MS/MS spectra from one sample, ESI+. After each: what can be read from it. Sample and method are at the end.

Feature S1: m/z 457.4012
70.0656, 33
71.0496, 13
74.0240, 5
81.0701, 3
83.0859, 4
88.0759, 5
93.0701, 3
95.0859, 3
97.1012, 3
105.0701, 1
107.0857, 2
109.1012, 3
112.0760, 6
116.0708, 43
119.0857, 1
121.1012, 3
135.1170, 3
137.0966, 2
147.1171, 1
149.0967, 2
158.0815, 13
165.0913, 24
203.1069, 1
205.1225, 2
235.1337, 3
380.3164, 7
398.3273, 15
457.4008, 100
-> Losses from the precursor: C3H9N to 398.3273. Tentative formulas, best first: C26H53N2O4+ (score 0.69, explains 100%). If right, neutral C26H52N2O4, [M+H]+. Under C26H53N2O4+: assigned ions: 398.3273 C23H44NO4+, 380.3164 C23H42NO3+, 235.1337 C14H19O3+, 205.1225 C13H17O2+, 165.0913 C10H13O2+, 158.0815 C7H12NO3+, 149.0967 C10H13O+, 137.0966 C9H13O+, 135.1170 C10H15+, 116.0708 C5H10NO2+, 112.0760 C6H10NO+, 109.1012 C8H13+, 107.0857 C8H11+, 97.1012 C7H13+, 95.0859 C7H11+, 93.0701 C7H9+, 88.0759 C4H10NO+, 83.0859 C6H11+, 81.0701 C6H9+, 74.0240 C2H4NO2+, 71.0496 C4H7O+, 70.0656 C4H8N+. Eluted at 5.3 min.

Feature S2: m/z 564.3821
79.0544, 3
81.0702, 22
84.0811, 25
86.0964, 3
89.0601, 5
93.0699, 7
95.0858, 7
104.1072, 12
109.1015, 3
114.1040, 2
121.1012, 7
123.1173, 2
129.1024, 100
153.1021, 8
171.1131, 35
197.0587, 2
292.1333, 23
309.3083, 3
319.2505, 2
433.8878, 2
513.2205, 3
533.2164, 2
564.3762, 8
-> Small ions: 171.1131 C8H15N2O2+, 153.1021 C8H13N2O+, 129.1024 C6H13N2O+, 104.1072 C5H14NO+, 95.0858 C7H11+, 93.0699 C7H9+, 84.0811 C5H10N+, 81.0702 C6H9+. Eluted at 5.3 min.

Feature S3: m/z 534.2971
81.0699, 8 (C6H9+)
82.0739, 2
86.0966, 17 (C5H12N+)
93.0703, 2
95.0858, 3
104.1072, 100 (C5H14NO+)
155.0814, 2
184.0734, 4
201.0692, 5
475.2231, 23 (C21H41KO7P+ (loss of C3H9N))
534.2940, 8 (C24H50KNO7P+ (precursor))
-> Likely the lipid LPC 16:0 (C24H50NO7P, [M+K]+). Eluted at 5.3 min.

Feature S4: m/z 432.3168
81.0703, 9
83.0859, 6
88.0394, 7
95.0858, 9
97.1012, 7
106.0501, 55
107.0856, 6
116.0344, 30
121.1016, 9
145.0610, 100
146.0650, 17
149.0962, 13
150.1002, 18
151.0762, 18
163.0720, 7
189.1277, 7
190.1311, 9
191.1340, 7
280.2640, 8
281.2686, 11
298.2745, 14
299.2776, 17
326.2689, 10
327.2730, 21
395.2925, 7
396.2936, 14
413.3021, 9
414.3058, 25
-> Ion formula probably C22H43N2O6+. What was isolated is the M+1 isotope of that ion. Eluted at 5.4 min.

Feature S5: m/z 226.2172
72.0448, 15 (C3H6NO+)
81.0700, 1
83.0859, 3 (C6H11+)
84.9598, 1
93.0699, 1
97.0649, 1
107.0854, 1
117.9800, 1
153.1276, 3 (C10H17O+ (loss of C4H11N))
161.9701, 1
170.1543, 37 (C10H20NO+ (loss of C4H8))
210.9218, 1
220.9061, 1
226.2170, 100 (C14H28NO+ (precursor))
-> A weak lead: FA 10:1 amide of isobutylamine, C14H27NO, [M+H]+. Eluted at 5.4 min.

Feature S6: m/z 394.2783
79.0545, 13 (C6H7+)
81.0701, 100 (C6H9+)
83.0857, 15 (C6H11+)
88.0217, 8 (C3H6NS+)
91.0540, 9 (C7H7+)
93.0701, 47 (C7H9+)
95.0856, 82 (C7H11+)
105.0005, 9 (C3H5O2S+)
105.0703, 11 (C8H9+)
107.0856, 38 (C8H11+)
109.1014, 57 (C8H13+)
111.1172, 8 (C8H15+)
112.9998, 24
119.0856, 12 (C9H11+)
121.1014, 43
122.0271, 63 (C3H8NO2S+)
123.1168, 32 (C9H15+)
133.1013, 14 (C10H13+)
135.1168, 34 (C10H15+)
137.1327, 10 (C10H17+)
147.1170, 9 (C11H15+)
149.1326, 39 (C11H17+)
161.1329, 10 (C12H17+)
163.1488, 15 (C12H19+)
169.0255, 27
191.1796, 10 (C14H23+)
217.1947, 10 (C16H25+)
394.2733, 14 (C23H40NO2S+ (precursor))
-> Tentatively S-geranylgeranyl-cysteine, CC(C)=CCCC(C)=CCCC(C)=CCCC(C)=CCSCC(N)C(=O)O (C23H39NO2S, [M+H]+). Eluted at 5.6 min.
Structure candidates for C23H39NO2S [M+H]+, most likely first: S-geranylgeranyl-cysteine, CC(C)=CCCC(C)=CCCC(C)=CCCC(C)=CCSCC(N)C(=O)O, p=58% | CC(C)=CCCC(C)=CCC(C=C(C)CCC=C(C)C)SCC(N)C(=O)O, p=6% | CC(C)=CCCC(C)=CCCC(C)=CCCC(C)=CCNC(CS)C(=O)O, p=5% | CC(C)=CCCC(C)=CCCC(C)=CCCC(C)=CCOC(=O)C(N)CS, p=3% | something else, p=28%

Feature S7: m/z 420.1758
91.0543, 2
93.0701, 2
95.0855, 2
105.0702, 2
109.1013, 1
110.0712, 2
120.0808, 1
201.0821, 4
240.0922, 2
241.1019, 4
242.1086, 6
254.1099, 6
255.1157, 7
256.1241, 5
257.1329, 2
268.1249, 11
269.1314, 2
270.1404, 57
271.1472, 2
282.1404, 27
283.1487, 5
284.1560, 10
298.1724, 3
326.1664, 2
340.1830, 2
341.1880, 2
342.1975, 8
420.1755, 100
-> Tentative formulas, best first: C21H27FN3O3S+ (score 0.12, explains 100%). Eluted at 5.6 min.

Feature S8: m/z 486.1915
84.0811, 23 (C5H10N+)
86.0966, 68 (C5H12N+)
110.0605, 12 (C6H8NO+)
112.0758, 100 (C6H10NO+)
135.0441, 28 (C8H7O2+)
136.0399, 15 (C7H6NO2+)
143.0500, 12 (C10H7O+)
166.1230, 18 (C10H16NO+)
187.0367, 32
192.1021, 80 (C11H14NO2+)
193.0655, 12 (C14H9O+)
201.0548, 36 (C12H9O3+)
223.0746, 20
225.0543, 27 (C14H9O3+)
229.0497, 16 (C13H9O4+)
251.0703, 29 (C16H11O3+)
310.1436, 23 (C19H20NO3+)
321.2760, 34
336.1590, 37 (C21H22NO3+)
338.1374, 21
340.2751, 11
345.1127, 22 (C22H17O4+)
355.0992, 13
373.1077, 39 (C23H17O5+)
401.1019, 25 (C24H17O6+ (loss of C5H11N))
449.3265, 22
458.1956, 28 (C28H28NO5+ (loss of CO))
486.1929, 98 (C29H28NO6+ (precursor))
-> Ion formula probably C29H28NO6+. Eluted at 5.7 min.

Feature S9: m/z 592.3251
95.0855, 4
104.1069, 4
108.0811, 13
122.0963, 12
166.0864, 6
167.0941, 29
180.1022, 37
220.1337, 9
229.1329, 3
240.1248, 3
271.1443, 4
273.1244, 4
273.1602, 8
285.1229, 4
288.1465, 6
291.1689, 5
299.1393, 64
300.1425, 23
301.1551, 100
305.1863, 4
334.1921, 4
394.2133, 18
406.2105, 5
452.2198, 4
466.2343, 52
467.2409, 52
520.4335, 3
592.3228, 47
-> Small ions: 122.0963 C8H12N+, 108.0811 C7H10N+. Eluted at 5.8 min.

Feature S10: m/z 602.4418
70.0655, 15 (C4H8N+)
81.0341, 6 (C5H5O+)
82.0657, 12 (C5H8N+)
91.0544, 7 (C7H7+)
93.0697, 7 (C7H9+)
95.0491, 10 (C6H7O+)
99.0439, 7 (C5H7O2+)
105.0702, 7 (C8H9+)
107.0855, 8 (C8H11+)
119.0855, 19 (C9H11+)
121.0647, 6 (C8H9O+)
122.0968, 9 (C8H12N+)
131.0855, 7 (C10H11+)
145.1015, 6 (C11H13+)
147.0805, 14 (C10H11O+)
147.1171, 25 (C11H15+)
155.0703, 20 (C8H11O3+)
159.1168, 13 (C12H15+)
161.1327, 56 (C12H17+)
173.1327, 8 (C13H17+)
255.2117, 25 (C19H27+)
273.2213, 51 (C19H29O+)
283.2070, 7 (C20H27O+)
383.2943, 21 (C26H39O2+)
412.3220, 24 (C27H42NO2+)
524.4083, 8
542.4207, 100 (C34H56NO4+ (loss of C2H4O2))
602.4410, 71 (C36H60NO6+ (precursor))
-> Ion formula probably C36H60NO6+. Eluted at 5.8 min.
Structure candidates for C36H59NO6 [M+H]+, most likely first: CC(=O)OC1CC23COCC(C)(C1OCC(C)(C)N)C2CCC1C3=CCC2(C)C(C(=O)O)C(C)(C(C)C(C)C)CCC12C, p=7% | CC(=O)OC1CC23COCC(C)(C1OCCCCN)C2CCC1C3=CCC2(C)C(C(=O)O)C(C)(C(C)C(C)C)CCC12C, p=4% | CC(=O)OC1CC23COCC(C)(C1OCC(C)CN)C2CCC1C3=CCC2(C)C(C(=O)O)C(C)(C(C)C(C)C)CCC12C, p=4% | something else, p=85%

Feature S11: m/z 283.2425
79.0545, 4 (C6H7+)
81.0700, 9 (C6H9+)
83.0857, 4 (C6H11+)
93.0699, 8 (C7H9+)
95.0855, 12 (C7H11+)
97.1013, 4 (C7H13+)
105.0699, 7 (C8H9+)
107.0858, 8 (C8H11+)
109.1012, 9 (C8H13+)
119.0857, 10 (C9H11+)
121.1009, 9
131.0854, 4 (C10H11+)
133.1016, 8 (C10H13+)
135.1171, 8 (C10H15+)
145.1011, 11 (C11H13+)
147.1172, 8 (C11H15+)
149.1326, 6 (C11H17+)
159.1170, 9 (C12H15+)
161.1328, 6 (C12H17+)
173.1324, 11 (C13H17+)
175.1483, 8 (C13H19+)
187.1486, 9 (C14H19+ (loss of C7H12))
189.1640, 10 (C14H21+ (loss of C7H10))
201.1646, 10 (C15H21+ (loss of C6H10))
208.8845, 5
227.1799, 10 (C17H23+ (loss of C4H8))
231.8992, 7
283.2423, 100 (C21H31+ (precursor))
-> Ion formula probably C21H31+. Eluted at 5.9 min.
Structure candidates, most likely first: Allylestrenol, C=CCC1(O)CCC2C3CCC4=CCCCC4C3CCC21C as [M+H-H2O]+, p=22% | C=C1CCC(=CC=C2CCCC3(C)C(C)CCC23)C(=C)C1 as [M+H]+, p=4% | C=C(C)C1CCC2(C)C(=C(C)C=C3CCC4CCC32C4)C1 as [M+H]+, p=3% | something else, p=71%

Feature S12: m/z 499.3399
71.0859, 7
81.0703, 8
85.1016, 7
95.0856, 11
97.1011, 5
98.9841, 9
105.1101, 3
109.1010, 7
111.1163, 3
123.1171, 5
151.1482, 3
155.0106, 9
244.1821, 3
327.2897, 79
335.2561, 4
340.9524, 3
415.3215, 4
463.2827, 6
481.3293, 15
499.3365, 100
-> Losses from the precursor: H2O to 481.3293. Tentative formulas, best first: C29H48NaO5+ (score 0.67, explains 85%); C24H52O8P+ (score 0.12, explains 78%). If right, neutral C29H48O5, [M+Na]+. Under C29H48NaO5+: assigned ions: 481.3293 C29H46NaO4+, 415.3215 C27H43O3+, 335.2561 C19H36NaO3+, 327.2897 C20H39O3+, 123.1171 C9H15+, 109.1010 C8H13+, 97.1011 C7H13+, 95.0856 C7H11+, 85.1016 C6H13+, 81.0703 C6H9+, 71.0859 C5H11+. Eluted at 5.9 min.

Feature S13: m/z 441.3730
81.0701, 10 (C6H9+)
93.0701, 5 (C7H9+)
95.0857, 9 (C7H11+)
105.0701, 4
107.0857, 5 (C8H11+)
109.1013, 8 (C8H13+)
119.0855, 4
121.1013, 8
123.1168, 3
133.1013, 3
135.1169, 3
137.1324, 2
145.1016, 2
147.1167, 2
149.0963, 100 (C10H13O+)
149.1327, 2
159.1172, 2
165.0912, 25 (C10H13O2+)
177.0910, 2
179.0705, 6
203.1070, 3
205.1226, 3
-> Ion formula probably C30H49O2+. The call may need more than this one scan. Eluted at 5.9 min.

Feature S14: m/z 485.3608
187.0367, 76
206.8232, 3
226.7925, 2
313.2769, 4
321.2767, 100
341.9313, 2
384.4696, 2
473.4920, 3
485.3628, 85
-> Tentative formulas, best first: C29H50NaO4+ (score 0.12, explains 63%). Eluted at 6.0 min.

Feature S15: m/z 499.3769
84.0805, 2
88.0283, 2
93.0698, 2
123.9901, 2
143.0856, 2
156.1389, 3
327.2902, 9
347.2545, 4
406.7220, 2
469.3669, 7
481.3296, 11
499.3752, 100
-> Losses from the precursor: CH2O to 469.3669. Small ions: 156.1389 C9H18NO+, 143.0856 C11H11+, 93.0698 C7H9+, 84.0805 C5H10N+. Eluted at 6.0 min.

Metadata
The study covers: Homo sapiens, Solanum lycopersicum
MS platform: Q Exactive
Preparation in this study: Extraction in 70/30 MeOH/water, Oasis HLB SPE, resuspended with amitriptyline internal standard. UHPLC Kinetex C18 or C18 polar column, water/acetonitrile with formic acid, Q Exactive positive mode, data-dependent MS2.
Group: mixture percent fecal 1_fecal 2_tomato_serum: 0_50_0_50
Extract: 70/30 methanol/water, SPE
Method: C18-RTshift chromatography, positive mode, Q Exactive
Material: mixture of extracts
Title: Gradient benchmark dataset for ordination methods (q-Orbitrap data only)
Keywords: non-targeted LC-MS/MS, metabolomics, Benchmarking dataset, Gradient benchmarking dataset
